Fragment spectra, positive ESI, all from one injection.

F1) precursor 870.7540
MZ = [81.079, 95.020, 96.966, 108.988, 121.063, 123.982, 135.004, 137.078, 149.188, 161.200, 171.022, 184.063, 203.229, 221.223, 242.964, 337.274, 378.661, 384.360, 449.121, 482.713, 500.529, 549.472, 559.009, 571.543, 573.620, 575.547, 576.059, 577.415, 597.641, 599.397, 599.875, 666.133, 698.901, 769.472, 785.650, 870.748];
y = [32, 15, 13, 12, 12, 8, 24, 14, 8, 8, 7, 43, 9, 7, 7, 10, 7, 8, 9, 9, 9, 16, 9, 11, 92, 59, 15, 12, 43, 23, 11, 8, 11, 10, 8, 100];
Tentative composition C55H100NO6+. RT = 42.0 min

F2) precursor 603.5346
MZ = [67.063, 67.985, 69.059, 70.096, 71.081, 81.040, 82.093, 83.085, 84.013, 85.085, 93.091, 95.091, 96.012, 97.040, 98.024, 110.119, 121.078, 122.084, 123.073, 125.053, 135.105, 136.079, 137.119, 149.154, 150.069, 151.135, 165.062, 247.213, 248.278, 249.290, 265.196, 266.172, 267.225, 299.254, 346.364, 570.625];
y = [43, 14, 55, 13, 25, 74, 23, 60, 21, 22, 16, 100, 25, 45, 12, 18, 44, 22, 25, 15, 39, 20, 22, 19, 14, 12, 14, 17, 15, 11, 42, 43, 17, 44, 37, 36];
Tentative composition C39H71O4+. Much of the strong signal is not assigned to this ion. RT = 42.0 min

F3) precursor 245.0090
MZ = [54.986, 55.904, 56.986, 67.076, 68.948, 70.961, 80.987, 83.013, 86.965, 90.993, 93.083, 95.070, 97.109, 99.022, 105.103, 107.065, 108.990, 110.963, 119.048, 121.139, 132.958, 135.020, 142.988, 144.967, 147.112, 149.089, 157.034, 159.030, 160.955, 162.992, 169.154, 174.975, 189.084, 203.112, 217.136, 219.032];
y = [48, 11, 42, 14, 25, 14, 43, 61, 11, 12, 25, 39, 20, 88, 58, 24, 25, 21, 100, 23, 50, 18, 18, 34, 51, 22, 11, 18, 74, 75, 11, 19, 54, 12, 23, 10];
Formula: undetermined. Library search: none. RT = 42.0 min

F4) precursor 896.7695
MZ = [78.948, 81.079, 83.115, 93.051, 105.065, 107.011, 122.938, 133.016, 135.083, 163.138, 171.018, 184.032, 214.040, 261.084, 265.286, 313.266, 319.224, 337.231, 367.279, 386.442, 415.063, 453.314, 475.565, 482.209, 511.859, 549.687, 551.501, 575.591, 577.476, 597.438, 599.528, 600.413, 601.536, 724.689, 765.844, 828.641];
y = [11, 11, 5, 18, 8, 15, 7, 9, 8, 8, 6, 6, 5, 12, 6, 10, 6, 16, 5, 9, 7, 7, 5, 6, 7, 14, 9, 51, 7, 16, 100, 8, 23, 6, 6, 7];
Composition C57H102NO6+; not identified further. RT = 42.0 min

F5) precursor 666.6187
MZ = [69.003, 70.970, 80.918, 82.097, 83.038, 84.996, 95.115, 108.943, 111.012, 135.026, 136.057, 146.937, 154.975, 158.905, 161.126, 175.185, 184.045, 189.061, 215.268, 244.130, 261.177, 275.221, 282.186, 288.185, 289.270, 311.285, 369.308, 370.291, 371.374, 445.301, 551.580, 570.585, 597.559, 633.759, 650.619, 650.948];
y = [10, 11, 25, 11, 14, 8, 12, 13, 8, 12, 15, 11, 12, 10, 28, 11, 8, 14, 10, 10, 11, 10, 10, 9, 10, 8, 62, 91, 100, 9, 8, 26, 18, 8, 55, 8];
Tentative composition C45H80NO2+. A better scan would help confirm this. Much of the strong signal is not assigned to this ion. RT = 42.0 min

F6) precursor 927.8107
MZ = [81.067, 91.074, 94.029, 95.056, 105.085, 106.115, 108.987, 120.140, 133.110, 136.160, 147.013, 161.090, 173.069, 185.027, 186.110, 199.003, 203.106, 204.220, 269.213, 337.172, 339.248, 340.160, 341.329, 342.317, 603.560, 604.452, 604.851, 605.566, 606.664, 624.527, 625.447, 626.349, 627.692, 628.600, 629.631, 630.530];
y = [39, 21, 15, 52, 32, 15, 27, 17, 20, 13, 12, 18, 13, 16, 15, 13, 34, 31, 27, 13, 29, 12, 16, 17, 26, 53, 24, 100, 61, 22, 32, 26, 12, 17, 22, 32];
Tentative composition C58H107N2O6+. This ion alone may not settle the call. RT = 42.0 min

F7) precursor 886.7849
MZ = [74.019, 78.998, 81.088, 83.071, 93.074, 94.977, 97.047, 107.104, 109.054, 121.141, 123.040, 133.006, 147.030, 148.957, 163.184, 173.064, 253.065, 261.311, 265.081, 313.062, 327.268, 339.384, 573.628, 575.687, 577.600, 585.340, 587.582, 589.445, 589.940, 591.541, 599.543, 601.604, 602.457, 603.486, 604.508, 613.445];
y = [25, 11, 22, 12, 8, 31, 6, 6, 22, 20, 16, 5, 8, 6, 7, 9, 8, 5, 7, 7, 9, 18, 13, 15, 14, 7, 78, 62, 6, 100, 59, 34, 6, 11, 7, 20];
Tentative composition C56H104NO6+. RT = 42.0 min

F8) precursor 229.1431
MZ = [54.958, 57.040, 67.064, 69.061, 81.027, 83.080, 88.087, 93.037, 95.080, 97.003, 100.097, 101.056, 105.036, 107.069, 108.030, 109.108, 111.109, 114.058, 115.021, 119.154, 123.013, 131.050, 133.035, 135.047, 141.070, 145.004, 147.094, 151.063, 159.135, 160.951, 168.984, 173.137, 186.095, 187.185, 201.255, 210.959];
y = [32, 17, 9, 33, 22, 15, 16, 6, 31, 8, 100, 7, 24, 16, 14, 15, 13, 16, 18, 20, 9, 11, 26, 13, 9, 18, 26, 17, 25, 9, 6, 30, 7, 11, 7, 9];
Formula: undetermined. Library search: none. RT = 42.0 min

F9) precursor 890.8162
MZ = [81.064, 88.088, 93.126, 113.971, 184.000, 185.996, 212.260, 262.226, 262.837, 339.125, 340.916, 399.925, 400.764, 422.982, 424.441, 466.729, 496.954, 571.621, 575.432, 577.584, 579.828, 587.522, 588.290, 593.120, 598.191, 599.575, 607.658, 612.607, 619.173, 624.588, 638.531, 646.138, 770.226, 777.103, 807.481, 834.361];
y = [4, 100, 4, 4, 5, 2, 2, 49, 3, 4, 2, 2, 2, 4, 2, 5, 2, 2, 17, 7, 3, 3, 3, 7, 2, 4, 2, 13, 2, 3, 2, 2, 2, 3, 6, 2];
Tentative composition C56H108NO6+. RT = 42.0 min.
Peaks:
  612.607: C42H78NO+

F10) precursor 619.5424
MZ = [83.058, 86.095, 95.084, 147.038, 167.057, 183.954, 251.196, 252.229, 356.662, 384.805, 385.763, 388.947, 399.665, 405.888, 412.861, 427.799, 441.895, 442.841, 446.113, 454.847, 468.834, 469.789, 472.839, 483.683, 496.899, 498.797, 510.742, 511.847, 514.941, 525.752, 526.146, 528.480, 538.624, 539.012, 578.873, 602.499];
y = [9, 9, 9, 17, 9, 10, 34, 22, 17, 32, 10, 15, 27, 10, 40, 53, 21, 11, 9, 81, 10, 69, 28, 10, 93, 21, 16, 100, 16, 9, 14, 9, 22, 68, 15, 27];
Likely inorganic or metal-containing ion. RT = 42.0 min

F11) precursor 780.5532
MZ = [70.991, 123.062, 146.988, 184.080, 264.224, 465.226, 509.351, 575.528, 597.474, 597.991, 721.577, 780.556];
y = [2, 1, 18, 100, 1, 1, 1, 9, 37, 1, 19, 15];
Tentative composition C44H79NO8P+. A better scan would help confirm this. RT = 42.0 min

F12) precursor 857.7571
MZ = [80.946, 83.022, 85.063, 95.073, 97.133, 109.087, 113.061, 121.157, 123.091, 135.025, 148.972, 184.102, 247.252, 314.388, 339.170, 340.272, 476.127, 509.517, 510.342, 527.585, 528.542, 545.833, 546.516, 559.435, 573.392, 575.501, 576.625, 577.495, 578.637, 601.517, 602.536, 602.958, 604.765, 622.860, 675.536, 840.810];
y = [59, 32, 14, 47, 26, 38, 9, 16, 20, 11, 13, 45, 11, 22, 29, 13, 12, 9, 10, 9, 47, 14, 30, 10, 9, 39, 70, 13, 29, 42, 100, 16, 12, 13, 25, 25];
Tentative composition C55H101O6+. A better scan would help confirm this. Much of the strong signal is not assigned to this ion. RT = 42.0 min

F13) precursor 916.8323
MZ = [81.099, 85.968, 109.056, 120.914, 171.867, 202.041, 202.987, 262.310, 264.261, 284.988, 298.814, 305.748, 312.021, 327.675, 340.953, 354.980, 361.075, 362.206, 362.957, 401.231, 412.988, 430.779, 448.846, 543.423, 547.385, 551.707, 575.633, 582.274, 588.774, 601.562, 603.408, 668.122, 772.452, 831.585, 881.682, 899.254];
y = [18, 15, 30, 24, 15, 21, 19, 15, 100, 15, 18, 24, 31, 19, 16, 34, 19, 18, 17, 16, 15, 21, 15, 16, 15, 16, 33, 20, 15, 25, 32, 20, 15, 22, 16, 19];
Tentative composition C58H110NO6+. Much of the strong signal is not assigned to this ion. RT = 42.0 min

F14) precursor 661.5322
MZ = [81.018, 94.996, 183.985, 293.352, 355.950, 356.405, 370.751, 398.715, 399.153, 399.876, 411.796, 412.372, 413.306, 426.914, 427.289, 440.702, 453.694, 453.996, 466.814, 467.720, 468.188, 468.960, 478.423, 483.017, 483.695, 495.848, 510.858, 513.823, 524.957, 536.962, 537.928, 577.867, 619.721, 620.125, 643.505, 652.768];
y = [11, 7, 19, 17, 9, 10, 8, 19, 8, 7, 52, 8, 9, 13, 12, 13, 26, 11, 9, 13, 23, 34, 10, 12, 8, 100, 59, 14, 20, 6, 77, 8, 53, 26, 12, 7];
Likely inorganic or metal-containing ion. RT = 42.0 min

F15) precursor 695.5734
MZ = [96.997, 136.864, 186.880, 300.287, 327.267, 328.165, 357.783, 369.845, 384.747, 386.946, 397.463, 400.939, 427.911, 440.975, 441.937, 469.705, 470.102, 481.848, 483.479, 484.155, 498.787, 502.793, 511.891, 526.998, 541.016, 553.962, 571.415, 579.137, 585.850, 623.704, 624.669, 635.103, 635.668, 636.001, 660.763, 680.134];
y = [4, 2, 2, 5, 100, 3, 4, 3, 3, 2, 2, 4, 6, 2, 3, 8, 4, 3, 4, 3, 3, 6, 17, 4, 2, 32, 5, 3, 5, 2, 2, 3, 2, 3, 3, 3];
Likely the lipid CE 20:4 (C47H76O2, [M+Na]+). This ion alone may not settle the call. RT = 42.0 min.
Peaks:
  327.267: C23H35O+

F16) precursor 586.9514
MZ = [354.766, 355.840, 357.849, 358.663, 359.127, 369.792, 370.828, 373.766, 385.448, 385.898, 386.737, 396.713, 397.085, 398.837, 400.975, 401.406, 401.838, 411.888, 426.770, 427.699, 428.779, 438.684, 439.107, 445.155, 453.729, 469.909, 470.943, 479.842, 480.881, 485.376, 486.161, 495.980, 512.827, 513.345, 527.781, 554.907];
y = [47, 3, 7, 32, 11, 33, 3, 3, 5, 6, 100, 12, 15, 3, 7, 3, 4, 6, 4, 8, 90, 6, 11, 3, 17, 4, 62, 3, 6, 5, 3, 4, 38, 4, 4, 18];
Likely inorganic or metal-containing ion. RT = 42.0 min

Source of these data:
Sample origin: Homo sapiens
MS platform: Orbitrap Eclipse
Sample metadata: material: plasma (NIST SRM 1950 reference material); method: MS/MS in quadrupole linear ion trap
Dataset: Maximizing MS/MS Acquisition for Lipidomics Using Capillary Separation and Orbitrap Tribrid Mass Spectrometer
Tags: lipidomics, nanoLC, tribrid instrument
